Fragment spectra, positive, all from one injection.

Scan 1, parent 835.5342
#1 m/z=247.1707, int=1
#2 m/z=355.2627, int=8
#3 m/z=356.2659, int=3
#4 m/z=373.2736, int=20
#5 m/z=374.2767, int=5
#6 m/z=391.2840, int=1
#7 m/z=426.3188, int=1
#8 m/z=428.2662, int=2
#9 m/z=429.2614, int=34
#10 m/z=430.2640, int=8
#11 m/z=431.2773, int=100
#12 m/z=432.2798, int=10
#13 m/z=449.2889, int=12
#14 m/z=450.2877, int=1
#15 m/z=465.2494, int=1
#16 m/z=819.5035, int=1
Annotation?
Best ion formula, uncertain: C48H76NaO10+. This ion alone may not settle the call. Estimated probability 0.59. Eluted at 314 s.

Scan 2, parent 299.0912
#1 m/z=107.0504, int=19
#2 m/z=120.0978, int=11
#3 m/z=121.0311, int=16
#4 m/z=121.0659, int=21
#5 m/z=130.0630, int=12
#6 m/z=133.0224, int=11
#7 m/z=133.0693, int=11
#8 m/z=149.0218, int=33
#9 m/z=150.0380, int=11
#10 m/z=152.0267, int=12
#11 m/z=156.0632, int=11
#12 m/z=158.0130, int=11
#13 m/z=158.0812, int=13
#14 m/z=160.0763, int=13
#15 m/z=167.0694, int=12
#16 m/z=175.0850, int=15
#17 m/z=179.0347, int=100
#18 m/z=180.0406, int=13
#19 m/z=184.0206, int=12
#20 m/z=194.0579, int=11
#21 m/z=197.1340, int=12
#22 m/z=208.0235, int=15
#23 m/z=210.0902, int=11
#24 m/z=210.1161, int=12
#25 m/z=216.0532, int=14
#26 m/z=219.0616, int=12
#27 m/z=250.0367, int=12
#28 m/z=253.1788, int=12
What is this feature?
Best ion formula, uncertain: C17H15O5+. Some main peaks are unassigned, so the spectrum may be mixed. Eluted at 206 s.

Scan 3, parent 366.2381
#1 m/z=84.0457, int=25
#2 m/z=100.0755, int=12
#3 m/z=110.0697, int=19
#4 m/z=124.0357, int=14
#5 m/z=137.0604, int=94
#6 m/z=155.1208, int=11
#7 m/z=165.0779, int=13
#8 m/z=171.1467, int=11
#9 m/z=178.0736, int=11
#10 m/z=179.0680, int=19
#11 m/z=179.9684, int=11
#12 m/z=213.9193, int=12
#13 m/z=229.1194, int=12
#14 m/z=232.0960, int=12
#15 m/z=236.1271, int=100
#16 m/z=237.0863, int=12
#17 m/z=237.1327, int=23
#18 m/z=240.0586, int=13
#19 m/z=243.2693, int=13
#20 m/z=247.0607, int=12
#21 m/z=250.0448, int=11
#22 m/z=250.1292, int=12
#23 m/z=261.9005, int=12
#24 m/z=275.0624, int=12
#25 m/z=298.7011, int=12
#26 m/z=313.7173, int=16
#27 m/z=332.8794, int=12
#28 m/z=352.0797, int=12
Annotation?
By mass alone: 84.0457 C4H6NO+. Commonly read as 84.0457 (glutamate or glutamine fragment), though other structures fit. Eluted at 127 s.

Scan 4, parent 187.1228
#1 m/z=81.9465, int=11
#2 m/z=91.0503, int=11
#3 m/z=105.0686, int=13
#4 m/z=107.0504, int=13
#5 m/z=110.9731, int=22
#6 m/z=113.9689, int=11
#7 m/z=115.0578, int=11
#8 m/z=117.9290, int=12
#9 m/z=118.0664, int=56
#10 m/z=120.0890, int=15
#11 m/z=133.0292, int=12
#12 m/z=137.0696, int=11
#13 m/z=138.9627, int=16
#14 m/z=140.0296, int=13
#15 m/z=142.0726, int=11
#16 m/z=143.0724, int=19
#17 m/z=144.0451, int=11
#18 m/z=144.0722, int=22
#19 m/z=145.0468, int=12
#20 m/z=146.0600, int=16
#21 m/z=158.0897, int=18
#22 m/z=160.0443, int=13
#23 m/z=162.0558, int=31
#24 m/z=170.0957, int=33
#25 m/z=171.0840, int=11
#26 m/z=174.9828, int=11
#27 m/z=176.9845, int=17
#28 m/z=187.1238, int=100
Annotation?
Ion C12H15N2+, likely [M+H]+ of C12H14N2; structure open. Some main peaks are unassigned, so the spectrum may be mixed. Eluted at 74 s.

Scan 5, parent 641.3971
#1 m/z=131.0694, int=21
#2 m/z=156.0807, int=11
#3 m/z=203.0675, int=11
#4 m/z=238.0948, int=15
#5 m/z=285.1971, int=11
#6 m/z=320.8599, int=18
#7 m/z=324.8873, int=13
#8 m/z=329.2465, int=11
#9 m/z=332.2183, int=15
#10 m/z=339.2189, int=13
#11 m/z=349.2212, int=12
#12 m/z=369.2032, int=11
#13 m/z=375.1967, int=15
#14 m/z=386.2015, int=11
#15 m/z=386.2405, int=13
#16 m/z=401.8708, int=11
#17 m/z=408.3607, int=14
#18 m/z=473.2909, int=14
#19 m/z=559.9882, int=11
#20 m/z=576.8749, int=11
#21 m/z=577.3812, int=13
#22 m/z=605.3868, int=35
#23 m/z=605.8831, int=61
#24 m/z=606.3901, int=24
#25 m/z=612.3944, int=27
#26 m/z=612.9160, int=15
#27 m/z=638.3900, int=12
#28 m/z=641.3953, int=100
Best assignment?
Mass differences fit CH2O2 + H2O to 577.3812. Eluted at 469 s.

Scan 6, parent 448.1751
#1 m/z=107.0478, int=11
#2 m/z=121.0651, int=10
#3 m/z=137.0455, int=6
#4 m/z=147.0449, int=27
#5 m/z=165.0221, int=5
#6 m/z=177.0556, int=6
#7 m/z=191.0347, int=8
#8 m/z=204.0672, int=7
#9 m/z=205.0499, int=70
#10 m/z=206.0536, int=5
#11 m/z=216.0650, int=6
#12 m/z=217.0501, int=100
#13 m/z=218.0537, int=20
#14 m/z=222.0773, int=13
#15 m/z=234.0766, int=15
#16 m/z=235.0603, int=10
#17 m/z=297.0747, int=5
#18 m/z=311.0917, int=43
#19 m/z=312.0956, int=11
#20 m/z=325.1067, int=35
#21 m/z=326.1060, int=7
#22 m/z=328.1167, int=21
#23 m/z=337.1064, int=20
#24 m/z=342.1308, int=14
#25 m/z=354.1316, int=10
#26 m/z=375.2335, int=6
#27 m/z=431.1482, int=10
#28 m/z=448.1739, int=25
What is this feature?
Ion C26H26NO6+, likely [M+H]+ of C26H25NO6; structure open. Estimated probability 0.86. Eluted at 271 s.
Peak assignments: m/z 448.1739 precursor; m/z 431.1482 C26H23O6+ (loss of NH3); m/z 337.1064 C20H17O5+ (loss of C6H9NO); m/z 328.1167 C18H18NO5+ (loss of C8H8O); m/z 325.1067 C19H17O5+ (loss of C7H9NO); m/z 311.0917 C18H15O5+ (loss of C8H11NO); m/z 297.0747 C17H13O5+ (loss of C9H13NO); m/z 235.0603 C12H11O5+; m/z 234.0766 C12H12NO4+; m/z 222.0773 C11H12NO4+; m/z 217.0501 C12H9O4+; m/z 216.0650 C12H10NO3+; m/z 205.0499 C11H9O4+; m/z 204.0672 C11H10NO3+; m/z 191.0347 C10H7O4+; m/z 177.0556 C10H9O3+; m/z 147.0449 C9H7O2+; m/z 137.0455 C4H9O5+; m/z 121.0651 C8H9O+

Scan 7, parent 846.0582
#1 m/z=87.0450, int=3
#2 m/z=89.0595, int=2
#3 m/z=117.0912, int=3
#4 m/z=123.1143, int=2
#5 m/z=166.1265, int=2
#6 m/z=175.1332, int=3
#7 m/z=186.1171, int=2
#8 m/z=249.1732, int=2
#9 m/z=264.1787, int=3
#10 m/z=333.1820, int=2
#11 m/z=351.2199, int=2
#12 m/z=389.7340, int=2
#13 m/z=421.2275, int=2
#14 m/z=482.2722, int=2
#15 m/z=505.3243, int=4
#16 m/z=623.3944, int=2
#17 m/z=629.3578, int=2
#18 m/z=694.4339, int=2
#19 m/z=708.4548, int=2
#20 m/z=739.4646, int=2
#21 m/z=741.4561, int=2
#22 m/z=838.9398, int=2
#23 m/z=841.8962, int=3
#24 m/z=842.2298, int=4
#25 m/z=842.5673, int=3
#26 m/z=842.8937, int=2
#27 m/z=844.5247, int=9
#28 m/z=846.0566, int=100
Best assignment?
By mass alone: 89.0595 C4H9O2+, 87.0450 C4H7O2+. Commonly read as 89.0595 (polyethylene glycol unit), though other structures fit. Eluted at 546 s.

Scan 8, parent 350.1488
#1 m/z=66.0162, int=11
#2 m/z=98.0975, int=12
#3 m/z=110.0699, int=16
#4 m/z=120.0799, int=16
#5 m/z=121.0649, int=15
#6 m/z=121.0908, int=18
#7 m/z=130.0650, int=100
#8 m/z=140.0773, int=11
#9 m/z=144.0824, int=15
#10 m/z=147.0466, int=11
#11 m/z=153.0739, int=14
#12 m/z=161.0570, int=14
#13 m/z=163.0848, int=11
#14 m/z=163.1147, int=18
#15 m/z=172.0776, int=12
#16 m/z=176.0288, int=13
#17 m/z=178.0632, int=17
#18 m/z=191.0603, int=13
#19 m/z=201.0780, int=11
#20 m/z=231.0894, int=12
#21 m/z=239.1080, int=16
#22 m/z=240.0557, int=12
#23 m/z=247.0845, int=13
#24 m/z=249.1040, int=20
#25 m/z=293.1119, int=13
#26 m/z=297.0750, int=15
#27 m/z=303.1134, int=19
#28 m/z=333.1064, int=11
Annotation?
By mass alone: 144.0824 C10H10N+, 98.0975 C6H12N+. Eluted at 200 s.

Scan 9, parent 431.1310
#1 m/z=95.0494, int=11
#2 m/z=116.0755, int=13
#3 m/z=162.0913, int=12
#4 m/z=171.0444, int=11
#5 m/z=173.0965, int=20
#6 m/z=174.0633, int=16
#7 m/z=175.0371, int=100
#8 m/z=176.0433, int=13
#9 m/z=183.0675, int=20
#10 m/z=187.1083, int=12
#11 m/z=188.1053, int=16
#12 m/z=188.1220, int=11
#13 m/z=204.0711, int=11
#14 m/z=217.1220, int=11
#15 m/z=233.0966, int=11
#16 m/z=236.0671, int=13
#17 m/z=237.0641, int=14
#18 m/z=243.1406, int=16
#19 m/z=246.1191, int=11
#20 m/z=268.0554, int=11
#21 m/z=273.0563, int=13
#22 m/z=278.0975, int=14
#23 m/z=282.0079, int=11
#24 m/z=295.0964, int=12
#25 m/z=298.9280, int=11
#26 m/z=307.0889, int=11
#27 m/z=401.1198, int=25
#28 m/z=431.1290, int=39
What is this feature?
Mass differences fit CH2O to 401.1198. Eluted at 157 s.

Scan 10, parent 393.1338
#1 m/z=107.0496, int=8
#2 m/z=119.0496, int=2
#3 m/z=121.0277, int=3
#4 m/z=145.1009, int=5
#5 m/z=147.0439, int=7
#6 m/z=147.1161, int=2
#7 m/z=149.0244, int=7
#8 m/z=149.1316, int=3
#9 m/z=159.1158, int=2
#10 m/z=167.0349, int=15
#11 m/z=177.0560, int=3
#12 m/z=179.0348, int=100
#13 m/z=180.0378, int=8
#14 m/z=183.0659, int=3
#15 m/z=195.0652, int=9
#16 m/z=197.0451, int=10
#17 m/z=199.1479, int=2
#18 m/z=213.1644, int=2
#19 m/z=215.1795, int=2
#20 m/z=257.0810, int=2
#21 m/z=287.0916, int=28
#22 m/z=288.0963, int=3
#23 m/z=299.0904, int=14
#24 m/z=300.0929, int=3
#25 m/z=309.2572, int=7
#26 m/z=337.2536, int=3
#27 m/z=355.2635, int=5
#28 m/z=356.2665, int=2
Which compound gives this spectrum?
Tentatively methylphelligrin A, COc1cc2c(c(O)c1Cc1ccccc1O)C(=O)CC(c1ccc(O)cc1)O2 or a related isomer (C23H20O6, [M+H]+). Likely class: Diarylheptanoids. Estimated probability 0.51. Eluted at 352 s.
Peak assignments: m/z 299.0904 C17H15O5+ (loss of C6H6O); m/z 287.0916 C16H15O5+ (loss of C7H6O); m/z 197.0451 C9H9O5+ (loss of C14H12O); m/z 195.0652 C10H11O4+ (loss of C13H10O2); m/z 179.0348 C9H7O4+; m/z 167.0349 C8H7O4+; m/z 149.0244 C8H5O3+; m/z 147.0439 C9H7O2+; m/z 145.1009 C11H13+; m/z 107.0496 C7H7O+
Candidates for C23H20O6 [M+H]+, with the chance of each: COc1cc(O)c(Cc2ccccc2O)c(O)c1C(=O)C=Cc1ccc(O)cc1 0.17; methylphelligrin A, COc1cc2c(c(O)c1Cc1ccccc1O)C(=O)CC(c1ccc(O)cc1)O2 0.14; Methylphelligrin B, COc1cc(O)c2c(c1Cc1ccccc1O)OC(c1ccc(O)cc1)CC2=O 0.11; COc1cc(O)c(Cc2ccccc2O)c2c1C(=O)CC(c1ccc(O)cc1)O2 (in silico) 0.10; not listed 0.48

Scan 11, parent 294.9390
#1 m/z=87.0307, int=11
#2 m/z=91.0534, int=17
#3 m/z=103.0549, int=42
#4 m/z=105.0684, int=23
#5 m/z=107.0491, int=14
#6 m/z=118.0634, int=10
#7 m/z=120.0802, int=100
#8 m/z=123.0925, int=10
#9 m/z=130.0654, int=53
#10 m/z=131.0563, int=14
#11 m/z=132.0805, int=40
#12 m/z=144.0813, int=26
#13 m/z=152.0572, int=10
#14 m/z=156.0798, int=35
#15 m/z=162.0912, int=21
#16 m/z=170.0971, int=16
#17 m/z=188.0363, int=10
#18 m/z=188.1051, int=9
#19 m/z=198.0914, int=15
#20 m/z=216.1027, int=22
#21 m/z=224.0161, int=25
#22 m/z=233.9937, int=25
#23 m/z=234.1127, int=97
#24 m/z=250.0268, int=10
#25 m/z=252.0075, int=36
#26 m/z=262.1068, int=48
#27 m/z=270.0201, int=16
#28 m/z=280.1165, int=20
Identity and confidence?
No annotation. Eluted at 31 s.

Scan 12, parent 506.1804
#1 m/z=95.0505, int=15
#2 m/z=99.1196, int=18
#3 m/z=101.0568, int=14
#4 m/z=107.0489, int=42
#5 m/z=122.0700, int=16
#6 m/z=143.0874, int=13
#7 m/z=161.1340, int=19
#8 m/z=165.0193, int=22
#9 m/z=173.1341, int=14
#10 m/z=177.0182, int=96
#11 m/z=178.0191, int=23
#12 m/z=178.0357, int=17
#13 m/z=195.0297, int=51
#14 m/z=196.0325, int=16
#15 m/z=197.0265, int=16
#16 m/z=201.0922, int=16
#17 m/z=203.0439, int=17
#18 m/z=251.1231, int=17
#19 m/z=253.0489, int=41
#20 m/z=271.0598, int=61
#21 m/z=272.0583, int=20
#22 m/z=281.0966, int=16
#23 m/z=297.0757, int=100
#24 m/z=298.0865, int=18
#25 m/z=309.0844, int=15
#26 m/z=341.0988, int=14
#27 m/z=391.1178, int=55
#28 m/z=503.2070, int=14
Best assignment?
By mass alone: 173.1341 C13H17+, 161.1340 C12H17+, 95.0505 C6H7O+. Eluted at 261 s.

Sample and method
Organism or sample type: Mus musculus
MS platform: maXis
Time: d2 before treamtent
Treatment stage: Pre-treatment
Method: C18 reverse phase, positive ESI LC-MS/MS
Material: feces
Treatment: pHMO in drinking water
